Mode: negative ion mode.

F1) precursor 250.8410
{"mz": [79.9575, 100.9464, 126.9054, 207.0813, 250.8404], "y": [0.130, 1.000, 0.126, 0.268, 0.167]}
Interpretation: Reads as inorganic or metal-containing ion. Confidence 0.80. tR 20.4 min. CE 37.

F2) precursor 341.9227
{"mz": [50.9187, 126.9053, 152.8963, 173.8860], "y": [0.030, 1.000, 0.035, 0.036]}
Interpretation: Reads as inorganic or metal-containing ion. Confidence 0.65. tR 20.5 min. CE 37.

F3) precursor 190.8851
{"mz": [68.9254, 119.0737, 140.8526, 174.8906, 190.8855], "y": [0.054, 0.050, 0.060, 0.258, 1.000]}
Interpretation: Reads as inorganic or metal-containing ion. Confidence 0.65. tR 20.5 min. CE 37.

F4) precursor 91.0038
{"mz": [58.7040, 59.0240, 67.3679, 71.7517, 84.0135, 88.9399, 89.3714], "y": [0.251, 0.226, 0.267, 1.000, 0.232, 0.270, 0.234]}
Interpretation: Tentative composition C2H3O4-. Much of the strong signal is not assigned to this ion. tR 20.4 min. CE 37.

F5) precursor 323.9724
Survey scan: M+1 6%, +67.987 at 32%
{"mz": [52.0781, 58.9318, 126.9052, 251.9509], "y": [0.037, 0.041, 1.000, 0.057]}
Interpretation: Reads as inorganic or metal-containing ion. Confidence 0.65. tR 20.5 min. CE 37.

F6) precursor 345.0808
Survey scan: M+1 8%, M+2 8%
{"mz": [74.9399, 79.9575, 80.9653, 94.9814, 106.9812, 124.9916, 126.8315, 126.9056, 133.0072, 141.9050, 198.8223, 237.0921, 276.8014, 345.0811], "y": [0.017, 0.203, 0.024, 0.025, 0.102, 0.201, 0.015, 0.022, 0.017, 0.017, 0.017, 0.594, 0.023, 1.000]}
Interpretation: [M-H]- of C10H22N2O7S2; a weak lead is O=S(=O)(O)CCOS(=O)(=O)CCN1CCN(CCO)CC1 or something close to it. Confidence 0.50. tR 20.3 min. CE 37.
Possible structures for C10H22N2O7S2 [M-H]- (probability): O=S(=O)(O)CCOS(=O)(=O)CCN1CCN(CCO)CC1 0.40; not listed 0.60
Annotated peaks: 80.9653 = HO3S-; 94.9814 = CH3O3S-; 106.9812 = C2H3O3S-; 124.9916 = C2H5O4S-; 237.0921 = C8H17N2O4S- (C2H4O3S lost); 345.0811 = precursor

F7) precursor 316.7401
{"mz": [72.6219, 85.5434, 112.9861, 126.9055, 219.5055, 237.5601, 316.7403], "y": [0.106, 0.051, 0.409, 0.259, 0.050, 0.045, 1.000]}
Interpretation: Reads as inorganic or metal-containing ion. A better scan would help confirm this. Confidence 0.78. tR 20.5 min. CE 37.

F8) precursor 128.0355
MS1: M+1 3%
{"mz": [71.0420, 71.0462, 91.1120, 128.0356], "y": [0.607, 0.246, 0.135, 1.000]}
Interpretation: Composition C5H6NO3-; not identified further. tR 20.4 min. CE 37.

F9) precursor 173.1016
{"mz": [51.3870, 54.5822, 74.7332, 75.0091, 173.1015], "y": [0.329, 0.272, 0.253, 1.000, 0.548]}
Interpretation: Likely formula C8H15NO3 ([M-H]-, ion C8H14NO3-). What was isolated is the M+1 isotope of that ion. Confidence 0.90. tR 20.5 min. CE 37.

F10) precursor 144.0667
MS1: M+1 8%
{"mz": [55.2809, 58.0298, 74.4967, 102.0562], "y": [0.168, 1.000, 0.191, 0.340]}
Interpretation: Tentatively 4-acetamidobutanoate, CC(=O)NCCCC(=O)O (C6H11NO3, [M-H]-). Class: Carboxylic acids and derivatives. Confidence 0.69. tR 20.5 min. CE 37.
Possible structures for C6H11NO3 [M-H]- (probability): 4-acetamidobutanoate, CC(=O)NCCCC(=O)O 0.69; 2-acetamidobutanoic acid, CCC(NC(C)=O)C(=O)O 0.03; 3-acetamidobutanoic acid, CC(=O)NC(C)CC(=O)O 0.03; not listed 0.25
Annotated peaks: 58.0298 = C2H4NO- (C4H6O2 lost); 102.0562 = C4H8NO2- (C2H2O lost)

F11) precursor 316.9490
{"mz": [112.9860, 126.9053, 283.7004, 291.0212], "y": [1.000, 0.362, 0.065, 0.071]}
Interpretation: Reads as inorganic or metal-containing ion. Confidence 0.65. The spectrum may be mixed. tR 20.5 min. CE 37.

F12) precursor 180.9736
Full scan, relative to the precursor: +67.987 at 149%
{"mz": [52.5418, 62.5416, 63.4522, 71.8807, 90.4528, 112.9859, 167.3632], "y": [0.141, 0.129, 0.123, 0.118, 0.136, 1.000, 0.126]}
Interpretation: Likely salt cluster ion: C3H3O6Na2-. A better scan would help confirm this. Confidence 0.95. tR 20.4 min. CE 37.

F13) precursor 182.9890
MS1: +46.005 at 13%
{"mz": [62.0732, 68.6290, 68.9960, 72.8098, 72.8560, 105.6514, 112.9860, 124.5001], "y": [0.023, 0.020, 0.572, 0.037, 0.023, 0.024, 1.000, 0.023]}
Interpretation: Composition C3HF6O2-; not identified further. Confidence 0.95. tR 20.3 min. CE 37.
Annotated peaks: 68.9960 = CF3- (C2HF3O2 lost); 112.9860 = C2F3O2- (CHF3 lost)

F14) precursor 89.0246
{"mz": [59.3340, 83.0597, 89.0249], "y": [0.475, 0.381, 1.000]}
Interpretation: Tentative composition C3H5O3-. A better scan would help confirm this. tR 20.4 min. CE 37.

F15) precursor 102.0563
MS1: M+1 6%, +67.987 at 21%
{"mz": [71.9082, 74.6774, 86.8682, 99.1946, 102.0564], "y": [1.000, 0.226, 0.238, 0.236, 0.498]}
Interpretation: Tentative composition C4H8NO2-. A better scan would help confirm this. Much of the strong signal is not assigned to this ion. tR 20.3 min. CE 37.

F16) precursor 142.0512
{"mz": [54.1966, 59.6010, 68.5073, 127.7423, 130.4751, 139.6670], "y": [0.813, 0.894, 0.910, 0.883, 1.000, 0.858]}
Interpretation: Tentative composition C6H8NO3-. A better scan would help confirm this. Much of the strong signal is not assigned to this ion. tR 20.5 min. CE 37.

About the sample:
Sample origin: Mus musculus
Mass spectrometer: Thermo Q Exactive Plus Orbitrap
Preparation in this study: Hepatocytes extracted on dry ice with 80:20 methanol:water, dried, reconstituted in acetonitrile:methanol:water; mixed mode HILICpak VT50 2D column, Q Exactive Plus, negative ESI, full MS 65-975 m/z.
Study design: Primary hepatocytes from GLS2 knockout and wild-type mice were compared after a glutamine-free period and 60 min of glutamine resupply. The aim was to find metabolite features altered by GLS2 loss and to test a retention time prediction model for identifying them.
Time: 60 min after glutamine
Material: primary hepatocytes
Genotype: wild type
Treatment: 5 mM glutamine resupply after glutamine-free medium
Dataset: GLS2KO vs WT mouse hepatocytes
Repository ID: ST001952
